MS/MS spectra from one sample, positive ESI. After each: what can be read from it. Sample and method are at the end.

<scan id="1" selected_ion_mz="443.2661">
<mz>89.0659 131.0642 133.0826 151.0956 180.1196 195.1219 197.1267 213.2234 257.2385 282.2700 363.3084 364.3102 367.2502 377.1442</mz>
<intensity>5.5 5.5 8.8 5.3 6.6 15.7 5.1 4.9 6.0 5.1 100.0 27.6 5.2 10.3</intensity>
<annotation>"" "" "" "C6H15O4+" "" "C8H19O5+" "" "" "" "" "C20H43O5+ loss of SO3" "" "C18H39O5S+ loss of C2H4O3" ""</annotation>
</scan>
Tentative composition C20H43O8S+. RT 5.9 min.
Ranked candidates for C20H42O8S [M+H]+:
CCCCCCCCCCCCOCCOCCOCCOCCOS(=O)(=O)O 38%
CCCCCCCCCCOCCOCCOCCOCCCCOS(=O)(=O)O 4%
other 58%

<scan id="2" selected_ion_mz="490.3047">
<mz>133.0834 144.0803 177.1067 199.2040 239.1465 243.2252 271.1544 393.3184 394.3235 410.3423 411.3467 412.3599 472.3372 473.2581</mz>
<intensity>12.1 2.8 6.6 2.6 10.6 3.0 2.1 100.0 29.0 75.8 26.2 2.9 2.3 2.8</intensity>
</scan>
Likely formula C21H44O9S ([M+NH4]+, ion C21H48NO9S+). RT 5.7 min.

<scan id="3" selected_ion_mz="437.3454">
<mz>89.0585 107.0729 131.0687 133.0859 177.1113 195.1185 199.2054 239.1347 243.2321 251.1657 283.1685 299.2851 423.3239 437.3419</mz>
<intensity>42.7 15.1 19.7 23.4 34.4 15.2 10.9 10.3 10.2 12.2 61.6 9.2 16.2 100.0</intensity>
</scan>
Fragments with one fitting formula: 89.0585 C4H9O2+. Often a marker: 89.0585 (polyethylene glycol unit); isomers are possible. RT 5.8 min.

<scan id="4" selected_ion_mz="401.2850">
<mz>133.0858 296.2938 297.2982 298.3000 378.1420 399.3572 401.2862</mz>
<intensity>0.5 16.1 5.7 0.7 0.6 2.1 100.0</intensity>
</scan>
Tentative composition C20H42NaO6+. This ion alone may not settle the call. RT 5.9 min.

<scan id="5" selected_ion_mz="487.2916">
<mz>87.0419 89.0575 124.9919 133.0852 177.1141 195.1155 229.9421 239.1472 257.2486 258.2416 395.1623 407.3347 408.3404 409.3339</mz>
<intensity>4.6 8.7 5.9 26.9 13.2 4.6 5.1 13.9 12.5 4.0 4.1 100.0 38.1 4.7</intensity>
<annotation>"" "" "" "C6H13O3+" "" "C15H15+" "" "" "C16H33O2+" "" "" "C22H47O6+ loss of SO3" "" ""</annotation>
</scan>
Tentative composition C22H47O9S+. This ion alone may not settle the call. RT 6.0 min.

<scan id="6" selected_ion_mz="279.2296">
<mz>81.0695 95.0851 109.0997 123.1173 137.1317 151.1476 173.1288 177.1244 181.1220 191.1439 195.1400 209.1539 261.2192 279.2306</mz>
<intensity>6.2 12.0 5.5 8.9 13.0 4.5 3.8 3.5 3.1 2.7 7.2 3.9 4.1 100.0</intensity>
<annotation>"C6H9+ loss of C12H22O2" "C7H11+ loss of C11H20O2" "C8H13+ loss of C10H18O2" "C9H15+ loss of C9H16O2" "C10H17+ loss of C8H14O2" "C11H19+ loss of C7H12O2" "" "" "C11H17O2+ loss of C7H14" "C13H19O+ loss of C5H12O" "" "C13H21O2+ loss of C5H10" "C18H29O+ loss of H2O" "C18H31O2+ (precursor)"</annotation>
</scan>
The ion is C18H31O2+. RT 5.9 min.

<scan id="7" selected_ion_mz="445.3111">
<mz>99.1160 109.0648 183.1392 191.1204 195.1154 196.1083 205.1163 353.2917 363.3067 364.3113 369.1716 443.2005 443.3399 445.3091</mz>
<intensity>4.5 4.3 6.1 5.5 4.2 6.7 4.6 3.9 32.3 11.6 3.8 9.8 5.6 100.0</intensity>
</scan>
Tentative composition C22H46NaO7+. This ion alone may not settle the call. RT 5.9 min.

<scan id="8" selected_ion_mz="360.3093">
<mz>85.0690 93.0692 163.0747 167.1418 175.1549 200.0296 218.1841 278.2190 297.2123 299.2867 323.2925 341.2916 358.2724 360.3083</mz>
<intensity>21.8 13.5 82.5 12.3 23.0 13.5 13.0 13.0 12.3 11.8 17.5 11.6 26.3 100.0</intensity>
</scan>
Tentative composition C20H42NO4+. A better scan would help confirm this. RT 6.0 min.

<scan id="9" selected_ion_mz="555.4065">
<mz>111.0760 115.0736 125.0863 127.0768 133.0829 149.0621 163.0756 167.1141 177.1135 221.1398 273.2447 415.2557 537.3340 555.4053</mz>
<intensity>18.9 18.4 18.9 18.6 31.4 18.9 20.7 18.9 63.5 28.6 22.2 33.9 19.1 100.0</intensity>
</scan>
Tentative composition C28H59O10+. A better scan would help confirm this. Some main peaks are unassigned, so the spectrum may be mixed. RT 5.9 min.

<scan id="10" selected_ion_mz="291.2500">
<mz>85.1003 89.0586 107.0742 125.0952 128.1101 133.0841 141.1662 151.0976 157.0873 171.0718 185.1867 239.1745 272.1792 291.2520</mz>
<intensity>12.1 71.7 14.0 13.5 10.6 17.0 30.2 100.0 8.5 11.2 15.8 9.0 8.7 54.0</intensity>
<annotation>"C6H13+" "" "" "C8H13O+ loss of C8H22O3" "" "" "" "C6H15O4+ loss of C10H20" "" "" "" "" "" "C16H35O4+ (precursor)"</annotation>
</scan>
Likely formula C16H34O4 ([M+H]+, ion C16H35O4+). A better scan would help confirm this. RT 6.0 min.
Ranked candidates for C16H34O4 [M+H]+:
2-[2-(2-decoxyethoxy)ethoxy]ethanol, CCCCCCCCCCOCCOCCOCCO 28%
2-[2-(2-decan-5-yloxyethoxy)ethoxy]ethanol, CCCCCC(CCCC)OCCOCCOCCO 4%
2-[2-[2-(2-methylnonoxy)ethoxy]ethoxy]ethanol, CCCCCCCC(C)COCCOCCOCCO 4%
2-[2-(2-decan-3-yloxyethoxy)ethoxy]ethanol, CCCCCCCC(CC)OCCOCCOCCO 3%
other 61%

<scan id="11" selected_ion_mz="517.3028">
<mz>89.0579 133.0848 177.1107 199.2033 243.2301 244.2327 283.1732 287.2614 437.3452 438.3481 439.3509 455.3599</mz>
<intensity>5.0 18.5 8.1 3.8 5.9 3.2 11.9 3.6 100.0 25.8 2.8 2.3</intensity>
<annotation>"" "C6H13O3+" "C8H17O4+" "" "C15H31O2+" "" "" "" "C23H49O7+ loss of SO3" "" "" ""</annotation>
</scan>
Likely formula C23H48O10S ([M+H]+, ion C23H49O10S+). RT 5.7 min.
Ranked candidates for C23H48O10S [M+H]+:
CCCCCCCCCCCOCCOCCOCCOCCOCCOCCOS(=O)(=O)O (in silico) 18%
other 82%

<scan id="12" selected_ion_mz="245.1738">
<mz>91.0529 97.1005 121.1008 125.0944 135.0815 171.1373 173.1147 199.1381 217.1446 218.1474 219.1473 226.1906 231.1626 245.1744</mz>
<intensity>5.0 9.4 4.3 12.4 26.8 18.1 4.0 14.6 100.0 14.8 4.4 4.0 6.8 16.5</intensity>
<annotation>"C7H7+ loss of C6H18O4" "C7H13+ loss of C6H12O4" "C9H13+ loss of C4H12O4" "" "" "C10H19O2+ loss of C3H6O2" "" "" "C11H21O4+ loss of C2H4" "" "" "" "" "C13H25O4+ (precursor)"</annotation>
</scan>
Likely formula C13H24O4 ([M+H]+, ion C13H25O4+). Likely class: Fatty Acyls. A better scan would help confirm this. RT 5.7 min.
Ranked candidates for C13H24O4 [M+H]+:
Diethyl azelate, CCOC(=O)CCCCCCCC(=O)OCC 11%
diethyl 2-hexylpropanedioate, CCCCCCC(C(=O)OCC)C(=O)OCC 5%
other 84%

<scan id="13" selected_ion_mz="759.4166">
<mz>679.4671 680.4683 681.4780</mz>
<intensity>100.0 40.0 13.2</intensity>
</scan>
Tentative composition C33H68NaO15S+. This ion alone may not settle the call. Some main peaks are unassigned, so the spectrum may be mixed. RT 5.8 min.

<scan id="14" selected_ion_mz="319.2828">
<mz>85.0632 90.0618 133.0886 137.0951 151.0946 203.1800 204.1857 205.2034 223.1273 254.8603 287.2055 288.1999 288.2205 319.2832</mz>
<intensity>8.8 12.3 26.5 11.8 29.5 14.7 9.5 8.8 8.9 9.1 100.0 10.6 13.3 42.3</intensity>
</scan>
The ion is C18H39O4+. A better scan would help confirm this. Some main peaks are unassigned, so the spectrum may be mixed. RT 5.8 min.

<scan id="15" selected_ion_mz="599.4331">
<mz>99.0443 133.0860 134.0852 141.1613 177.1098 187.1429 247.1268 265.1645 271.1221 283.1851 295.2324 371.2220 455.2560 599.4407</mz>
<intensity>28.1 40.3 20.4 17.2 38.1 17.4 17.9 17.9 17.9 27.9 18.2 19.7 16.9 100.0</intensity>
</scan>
Tentative composition C30H63O11+. A better scan would help confirm this. Some main peaks are unassigned, so the spectrum may be mixed. RT 5.9 min.

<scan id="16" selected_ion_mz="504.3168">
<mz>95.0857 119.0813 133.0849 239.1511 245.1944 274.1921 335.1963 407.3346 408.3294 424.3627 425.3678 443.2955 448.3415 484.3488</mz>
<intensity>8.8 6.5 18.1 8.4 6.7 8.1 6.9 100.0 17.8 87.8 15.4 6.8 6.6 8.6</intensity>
<annotation>"C7H11+" "" "C6H13O3+" "" "C14H29OS+" "" "" "C22H47O6+ loss of H3NO3S" "C21H46NO6+ loss of CH4O3S" "" "" "" "" ""</annotation>
</scan>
Tentatively C12-alkyl-5-ethoxy-sulfate, CCCCCCCCCCCCOCCOCCOCCOCCOCCOS(=O)(=O)O or a related isomer (C22H46O9S, [M+NH4]+). A better scan would help confirm this. RT 6.0 min.
Ranked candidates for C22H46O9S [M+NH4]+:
C12-alkyl-5-ethoxy-sulfate, CCCCCCCCCCCCOCCOCCOCCOCCOCCOS(=O)(=O)O 56%
other 44%

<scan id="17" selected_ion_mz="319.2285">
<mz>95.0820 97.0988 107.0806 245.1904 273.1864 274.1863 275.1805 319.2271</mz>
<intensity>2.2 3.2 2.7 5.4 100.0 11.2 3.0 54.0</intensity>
<annotation>"" "" "" "C17H25O+ loss of C3H6O2" "C18H25O2+ loss of C2H6O" "" "" "C20H31O3+ (precursor)"</annotation>
</scan>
Likely formula C20H30O3 ([M+H]+, ion C20H31O3+). A better scan would help confirm this. RT 5.9 min.
Ranked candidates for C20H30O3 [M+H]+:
ethyl 8-(4-tert-butylphenyl)-8-oxooctanoate, CCOC(=O)CCCCCCC(=O)c1ccc(C(C)(C)C)cc1 14%
ethyl 7-oxo-7-(4-pentylphenyl)heptanoate, CCCCCc1ccc(C(=O)CCCCCC(=O)OCC)cc1 8%
other 78%

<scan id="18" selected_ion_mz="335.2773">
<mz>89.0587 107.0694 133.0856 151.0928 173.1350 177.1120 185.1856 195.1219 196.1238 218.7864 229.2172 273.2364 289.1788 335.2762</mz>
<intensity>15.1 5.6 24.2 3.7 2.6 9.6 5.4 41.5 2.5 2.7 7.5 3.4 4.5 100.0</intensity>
<annotation>"" "C4H11O3+" "" "" "" "" "" "C8H19O5+ loss of C10H20" "" "" "C14H29O2+ loss of C4H10O3" "" "" "C18H39O5+ (precursor)"</annotation>
</scan>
Tentatively 2-[2-[2-(2-decoxyethoxy)ethoxy]ethoxy]ethanol, CCCCCCCCCCOCCOCCOCCOCCO or a related isomer (C18H38O5, [M+H]+). RT 6.0 min.
Ranked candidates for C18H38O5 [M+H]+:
2-[2-[2-(2-decoxyethoxy)ethoxy]ethoxy]ethanol, CCCCCCCCCCOCCOCCOCCOCCO 51%
2-[2-[2-[2-(3-methylnonoxy)ethoxy]ethoxy]ethoxy]ethanol, CCCCCCC(C)CCOCCOCCOCCOCCO 6%
2-[2-[2-[2-(2-methylnonoxy)ethoxy]ethoxy]ethoxy]ethanol, CCCCCCCC(C)COCCOCCOCCOCCO 3%
other 40%

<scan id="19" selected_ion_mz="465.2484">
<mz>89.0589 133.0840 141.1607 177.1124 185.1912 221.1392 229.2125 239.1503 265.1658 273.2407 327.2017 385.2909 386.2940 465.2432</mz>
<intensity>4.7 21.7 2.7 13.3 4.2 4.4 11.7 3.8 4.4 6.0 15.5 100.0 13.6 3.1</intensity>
<annotation>"C4H9O2+" "" "" "C8H17O4+" "C12H25O+" "C10H21O5+" "" "" "C12H25O6+" "C16H33O3+ loss of C4H9NaO5S" "C14H31O8+ loss of C6H11NaS" "C20H42NaO5+ loss of SO3" "" "C20H42NaO8S+ (precursor)"</annotation>
</scan>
Tentatively CCCCCCCCCCCCOCCOCCOCCOCCOS(=O)(=O)O or a related isomer (C20H42O8S, [M+Na]+). A better scan would help confirm this. RT 6.0 min.
Ranked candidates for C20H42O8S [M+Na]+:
CCCCCCCCCCCCOCCOCCOCCOCCOS(=O)(=O)O 60%
other 40%

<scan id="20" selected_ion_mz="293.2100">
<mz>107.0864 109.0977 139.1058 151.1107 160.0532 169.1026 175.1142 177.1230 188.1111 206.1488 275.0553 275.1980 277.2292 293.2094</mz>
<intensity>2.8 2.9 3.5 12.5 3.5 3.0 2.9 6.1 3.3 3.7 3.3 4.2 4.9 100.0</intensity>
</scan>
Likely formula C18H28O3 ([M+H]+, ion C18H29O3+). RT 5.7 min.

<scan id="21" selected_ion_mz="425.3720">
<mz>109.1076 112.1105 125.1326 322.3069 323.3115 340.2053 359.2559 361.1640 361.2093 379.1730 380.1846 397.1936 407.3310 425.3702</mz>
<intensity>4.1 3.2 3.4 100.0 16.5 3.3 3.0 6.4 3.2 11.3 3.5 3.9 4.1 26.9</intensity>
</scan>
Likely formula C25H48N2O3 ([M+H]+, ion C25H49N2O3+). Some main peaks are unassigned, so the spectrum may be mixed. RT 6.0 min.

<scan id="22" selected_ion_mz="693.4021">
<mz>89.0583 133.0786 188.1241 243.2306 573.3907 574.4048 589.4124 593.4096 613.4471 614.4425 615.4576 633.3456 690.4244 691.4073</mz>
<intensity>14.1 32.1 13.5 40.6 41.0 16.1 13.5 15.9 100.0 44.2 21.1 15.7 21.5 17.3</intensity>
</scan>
Neutral losses: SO3 to 613.4471. Fragments with one fitting formula: 89.0583 C4H9O2+. RT 5.8 min.

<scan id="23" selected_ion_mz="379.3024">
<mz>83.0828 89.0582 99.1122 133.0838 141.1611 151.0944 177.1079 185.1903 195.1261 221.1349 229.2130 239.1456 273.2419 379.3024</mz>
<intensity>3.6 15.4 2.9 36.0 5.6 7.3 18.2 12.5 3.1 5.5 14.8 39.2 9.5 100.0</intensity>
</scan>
The ion is C20H43O6+. A better scan would help confirm this. Some main peaks are unassigned, so the spectrum may be mixed. RT 6.0 min.

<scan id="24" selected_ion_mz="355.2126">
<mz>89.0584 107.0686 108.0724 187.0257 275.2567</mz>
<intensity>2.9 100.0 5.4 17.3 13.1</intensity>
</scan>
Tentative composition C16H35O6S+. This ion alone may not settle the call. Some main peaks are unassigned, so the spectrum may be mixed. RT 5.8 min.

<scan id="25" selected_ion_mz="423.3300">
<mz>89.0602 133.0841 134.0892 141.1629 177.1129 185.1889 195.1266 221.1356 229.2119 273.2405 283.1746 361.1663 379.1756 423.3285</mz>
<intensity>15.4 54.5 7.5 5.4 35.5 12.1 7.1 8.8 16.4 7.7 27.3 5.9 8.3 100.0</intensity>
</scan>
Tentative composition C22H47O7+. A better scan would help confirm this. RT 6.0 min.

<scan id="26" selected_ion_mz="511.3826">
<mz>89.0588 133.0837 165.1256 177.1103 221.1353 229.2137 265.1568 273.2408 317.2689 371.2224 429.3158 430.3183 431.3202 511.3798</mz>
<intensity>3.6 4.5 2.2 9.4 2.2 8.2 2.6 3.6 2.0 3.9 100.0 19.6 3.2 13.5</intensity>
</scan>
Tentative composition C26H55O9+. A better scan would help confirm this. Some main peaks are unassigned, so the spectrum may be mixed. RT 6.0 min.

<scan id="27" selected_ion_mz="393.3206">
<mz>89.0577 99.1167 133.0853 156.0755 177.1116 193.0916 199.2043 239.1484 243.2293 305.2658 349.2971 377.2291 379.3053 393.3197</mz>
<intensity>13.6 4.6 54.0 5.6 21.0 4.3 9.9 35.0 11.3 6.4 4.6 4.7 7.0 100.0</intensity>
<annotation>"" "C7H15+" "" "" "" "" "C13H27O+ loss of C8H18O5" "C10H23O6+ loss of C11H22" "" "C17H37O4+ loss of C4H8O2" "C19H41O5+ loss of C2H4O" "" "C20H43O6+ loss of CH2" "C21H45O6+ (precursor)"</annotation>
</scan>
Likely formula C21H44O6 ([M+H]+, ion C21H45O6+). RT 5.7 min.
Ranked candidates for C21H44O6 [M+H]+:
2-[2-[2-[2-(2-undecoxyethoxy)ethoxy]ethoxy]ethoxy]ethanol, CCCCCCCCCCCOCCOCCOCCOCCOCCO 29%
CCCCCCCC(C)CCOCCOCCOCCOCCOCCO 6%
CCCCCCCCC(C)COCCOCCOCCOCCOCCO 5%
CCCC(C)CCCCCCOCCOCCOCCOCCOCCO 5%
CC(C)CCCCCCCCOCCOCCOCCOCCOCCO 4%
other 51%

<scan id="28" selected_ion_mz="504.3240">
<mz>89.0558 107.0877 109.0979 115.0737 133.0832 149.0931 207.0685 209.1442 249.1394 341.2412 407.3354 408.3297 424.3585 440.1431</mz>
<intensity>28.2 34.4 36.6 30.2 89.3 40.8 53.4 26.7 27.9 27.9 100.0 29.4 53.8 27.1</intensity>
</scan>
Neutral losses: HPO3 to 424.3585. RT 6.1 min.

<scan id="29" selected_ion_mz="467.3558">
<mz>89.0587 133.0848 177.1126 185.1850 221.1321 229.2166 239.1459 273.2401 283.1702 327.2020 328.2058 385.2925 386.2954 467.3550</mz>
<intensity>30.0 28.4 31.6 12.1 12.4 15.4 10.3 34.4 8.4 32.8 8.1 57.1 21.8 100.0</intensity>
<annotation>"C4H9O2+" "C6H13O3+" "C8H17O4+" "" "" "C14H29O2+" "" "C16H33O3+ loss of C8H18O5" "" "C14H31O8+ loss of C10H20" "" "C22H41O5+ loss of C2H10O3" "" "C24H51O8+ (precursor)"</annotation>
</scan>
Likely formula C24H50O8 ([M+H]+, ion C24H51O8+). Likely class: Organooxygen compounds. RT 6.0 min.
Ranked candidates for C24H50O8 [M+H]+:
CCCCCCCCCCOCCOCCOCCOCCOCCOCCOCCO 48%
CC(C)CCCCCCCOCCOCCOCCOCCOCCOCCOCCO 5%
other 47%

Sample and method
Species: Homo sapiens
Mass spectrometer: maXis
Preparation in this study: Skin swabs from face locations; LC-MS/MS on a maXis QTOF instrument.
Treatment: Colgate facial cleanser
Time: day 1, 0 hours after first use
Material: facial skin swab
Study: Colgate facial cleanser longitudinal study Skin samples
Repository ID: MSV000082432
